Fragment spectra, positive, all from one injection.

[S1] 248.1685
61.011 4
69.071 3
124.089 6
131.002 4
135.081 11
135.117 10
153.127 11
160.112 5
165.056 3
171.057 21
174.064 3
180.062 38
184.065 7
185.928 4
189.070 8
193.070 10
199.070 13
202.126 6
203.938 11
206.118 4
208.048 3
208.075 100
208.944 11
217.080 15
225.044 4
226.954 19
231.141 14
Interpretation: Losses from the precursor: NH3 to 231.141. Observed at 200 s.

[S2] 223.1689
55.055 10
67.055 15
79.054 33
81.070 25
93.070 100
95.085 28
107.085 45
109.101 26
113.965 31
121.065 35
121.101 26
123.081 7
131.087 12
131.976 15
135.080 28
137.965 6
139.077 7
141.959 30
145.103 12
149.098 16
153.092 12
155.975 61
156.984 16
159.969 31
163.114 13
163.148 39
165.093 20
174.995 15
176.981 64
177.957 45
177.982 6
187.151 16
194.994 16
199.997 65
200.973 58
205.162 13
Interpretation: Composition C14H23O2+; not identified further. Some main peaks are unassigned, so the spectrum may be mixed. Observed at 203 s.

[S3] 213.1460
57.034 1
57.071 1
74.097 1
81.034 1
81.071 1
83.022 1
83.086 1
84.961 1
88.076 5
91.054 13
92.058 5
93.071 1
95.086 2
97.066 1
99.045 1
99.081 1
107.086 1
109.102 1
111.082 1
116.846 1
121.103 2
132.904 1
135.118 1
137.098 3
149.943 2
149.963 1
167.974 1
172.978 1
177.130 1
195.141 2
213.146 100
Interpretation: Composition C10H22NaO3+; not identified further. Another ion of the same compound would help confirm this. Observed at 205 s.

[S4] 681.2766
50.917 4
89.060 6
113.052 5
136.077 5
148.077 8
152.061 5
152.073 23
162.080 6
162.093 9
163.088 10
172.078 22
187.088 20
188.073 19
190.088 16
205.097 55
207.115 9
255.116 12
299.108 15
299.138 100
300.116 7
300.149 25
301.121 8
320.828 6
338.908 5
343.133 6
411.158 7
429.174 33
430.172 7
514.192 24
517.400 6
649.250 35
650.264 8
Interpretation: Losses from the precursor: CH4O to 649.250. Low-mass fragments fit 89.060 C4H9O2+. Observed at 199 s.

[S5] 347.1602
85.028 24 C4H5O2+
87.044 9 C4H7O2+
96.044 20 C5H6NO+
110.061 6
115.039 43 C5H7O3+
136.076 21 C8H10NO+
138.055 15 C7H8NO2+
148.076 15 C9H10NO+
162.091 9 C10H12NO+
170.083 5
172.078 6
174.091 50 C11H12NO+
175.097 8
188.071 17 C11H10NO2+
188.107 12 C12H14NO+
189.105 7
190.086 17 C11H12NO2+
191.081 100 C10H11N2O2+
191.118 7 C11H15N2O+
192.085 14
203.119 5 C12H15N2O+
212.092 17 C10H14NO4+
215.118 21 C13H15N2O+
216.102 49 C13H14NO2+
217.106 8
226.111 10
231.113 37 C13H15N2O2+
232.122 10
233.128 10 C13H17N2O2+
255.113 6 C15H15N2O2+ (C3H8O3 lost)
269.128 16 C16H17N2O2+ (C2H6O3 lost)
287.139 7 C16H19N2O3+ (C2H4O2 lost)
297.123 9 C17H17N2O3+ (CH6O2 lost)
329.149 22 C18H21N2O4+ (H2O lost)
330.154 6
347.159 16 C18H23N2O5+ (precursor)
Interpretation: Ion formula probably C18H23N2O5+. Estimated probability 0.75. Observed at 199 s.

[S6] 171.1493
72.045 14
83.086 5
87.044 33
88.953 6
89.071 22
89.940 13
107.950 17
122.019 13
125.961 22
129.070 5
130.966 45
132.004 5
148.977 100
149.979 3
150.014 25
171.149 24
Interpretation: Ion formula probably C9H19N2O+. Some main peaks are unassigned, so the spectrum may be mixed. Observed at 201 s.

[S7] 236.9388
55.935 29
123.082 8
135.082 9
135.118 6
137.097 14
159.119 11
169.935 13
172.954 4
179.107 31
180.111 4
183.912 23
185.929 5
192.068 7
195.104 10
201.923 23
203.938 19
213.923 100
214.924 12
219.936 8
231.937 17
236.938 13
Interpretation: Likely inorganic or metal-containing ion. Estimated probability 0.80. Observed at 204 s.

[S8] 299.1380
55.055 2 C4H7+
57.071 3 C4H9+
58.066 8 C3H8N+
67.055 2 C5H7+
71.086 2 C5H11+
81.070 12 C6H9+
83.086 3 C6H11+
84.960 1
88.037 1
89.061 2
93.070 2 C7H9+
95.086 3 C7H11+
97.102 3 C7H13+
107.060 2 C6H7N2+
119.087 2 C9H11+
123.118 6
130.994 2
139.074 3 C8H11O2+
140.145 2
157.103 2
159.118 2 C12H15+
164.921 2
165.090 3 C10H13O2+
192.948 2
211.126 2
212.133 3
215.962 2
225.105 3
226.111 2 C14H14N2O+•
239.121 7
240.126 5 C15H16N2O+•
257.131 2
271.143 15 C16H19N2O2+ (CO lost)
281.230 3
284.119 2
299.138 100 C17H19N2O3+ (precursor)
Interpretation: Ion formula probably C17H19N2O3+. A better scan would help confirm this. Estimated probability 0.72. Observed at 202 s.

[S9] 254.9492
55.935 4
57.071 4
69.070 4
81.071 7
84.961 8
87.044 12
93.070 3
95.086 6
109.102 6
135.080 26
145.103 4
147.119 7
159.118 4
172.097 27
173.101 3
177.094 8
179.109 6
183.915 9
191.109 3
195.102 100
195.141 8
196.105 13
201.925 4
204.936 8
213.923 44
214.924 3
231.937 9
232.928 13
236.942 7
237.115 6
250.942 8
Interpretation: Likely iron adduct ion: FeC4H9NO6S+. Estimated probability 0.78. Observed at 203 s.

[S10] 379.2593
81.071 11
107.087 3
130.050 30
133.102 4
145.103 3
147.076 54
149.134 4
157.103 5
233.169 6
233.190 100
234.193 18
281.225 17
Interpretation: Candidate ion formulas, none certain: C21H35N2O4+, score 0.58. The first would be C21H34N2O4 as [M+H]+. Assuming C21H35N2O4+: assigned ions: 233.190 C16H25O+, 147.076 C5H11N2O3+, 130.050 C5H8NO3+, 81.071 C6H9+. Observed at 203 s.

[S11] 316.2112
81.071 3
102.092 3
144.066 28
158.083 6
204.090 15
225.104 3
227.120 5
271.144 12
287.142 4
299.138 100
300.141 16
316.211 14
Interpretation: Composition C16H30NO5+; not identified further. A better scan would help confirm this. Some main peaks are unassigned, so the spectrum may be mixed. Observed at 203 s.

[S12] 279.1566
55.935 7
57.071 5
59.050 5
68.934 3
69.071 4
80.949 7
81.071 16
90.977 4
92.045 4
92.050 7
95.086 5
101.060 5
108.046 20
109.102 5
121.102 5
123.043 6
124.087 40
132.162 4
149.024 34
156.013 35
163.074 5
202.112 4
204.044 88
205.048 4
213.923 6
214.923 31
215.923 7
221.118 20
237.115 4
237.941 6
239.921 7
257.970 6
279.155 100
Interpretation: Low-mass fragments fit 121.102 C9H13+, 101.060 C5H9O2+, 95.086 C7H11+, 92.050 C6H6N+, 81.071 C6H9+, 69.071 C5H9+, 59.050 C3H7O+, 57.071 C4H9+. Observed at 203 s.

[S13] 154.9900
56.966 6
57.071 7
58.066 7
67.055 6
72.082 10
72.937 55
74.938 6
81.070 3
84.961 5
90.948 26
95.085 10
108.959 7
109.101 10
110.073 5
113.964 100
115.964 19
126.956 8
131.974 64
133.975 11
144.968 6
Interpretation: Likely inorganic or metal-containing ion. A better scan would help confirm this. Estimated probability 0.78. Observed at 205 s.

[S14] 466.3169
76.040 28
81.071 6 C6H9+
83.086 5 C6H11+
89.061 36
90.055 38
90.977 43
95.086 6 C7H11+
123.118 5
130.029 5
133.088 25
135.081 38 C9H11O+
138.977 5
144.890 5
158.083 8
161.134 6
173.097 5 C12H13O+
199.150 6
209.120 60 C15H15N+•
209.137 10
227.144 11 C16H19O+
283.156 6
299.142 11
319.247 29 C17H35O5+
337.253 50 C24H33O+
338.262 24 C24H34O+•
358.046 6
399.178 100
400.188 12
412.284 47 C26H38NO3+ (3 H2O lost)
413.294 26 C26H39NO3+•
430.301 8
431.121 18
Interpretation: Ion formula probably C26H44NO6+. A better scan would help confirm this. Estimated probability 0.89. Observed at 200 s.

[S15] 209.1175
56.966 4
84.960 62
85.065 4 C5H9O+
85.964 3
95.050 6 C6H7O+
102.970 17
107.049 10 C7H7O+
107.087 4 C8H11+
109.065 3
120.982 6
125.987 8
135.080 100 C9H11O+ (C3H6O2 lost)
136.084 14
143.997 24
145.002 5
145.103 7
147.118 5
151.040 4
151.114 6
163.114 7
164.109 5
171.058 6
177.057 4
180.064 6
185.929 3
186.968 6
191.107 10 C12H15O2+ (H2O lost)
203.942 7
209.117 16 C12H17O3+ (precursor)
Interpretation: Ion formula probably C12H17O3+. Estimated probability 0.53. Observed at 198 s.

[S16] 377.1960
107.049 4 C7H7O+
130.050 5
135.081 100 C9H11O+
136.084 11
147.077 11
209.117 91 C12H17O3+ from *C(C)(C)c1ccc(OCC(O)CO)cc1
210.121 14
233.190 19 C16H25O+
361.165 5 C20H25O6+ (CH4 lost)
Interpretation: [M+H]+ of C21H28O6, probably Bisphenol A bis(2,3-dihydroxypropyl) ether, CC(C)(c1ccc(OCC(O)CO)cc1)c1ccc(OCC(O)CO)cc1. Estimated probability 0.83. Observed at 201 s.
Structure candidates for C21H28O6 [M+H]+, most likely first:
  Bisphenol A bis(2,3-dihydroxypropyl) ether, CC(C)(c1ccc(OCC(O)CO)cc1)c1ccc(OCC(O)CO)cc1 0.83
  other 0.17

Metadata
Sample origin: Homo sapiens
Acquired on: Q Exactive
Preparation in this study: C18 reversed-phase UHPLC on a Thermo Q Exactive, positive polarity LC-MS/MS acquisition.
Material: blood plasma
Method: C18 RP-UHPLC, positive mode, Q Exactive
Data set: ONR HumanStudy
Keywords: Sleep
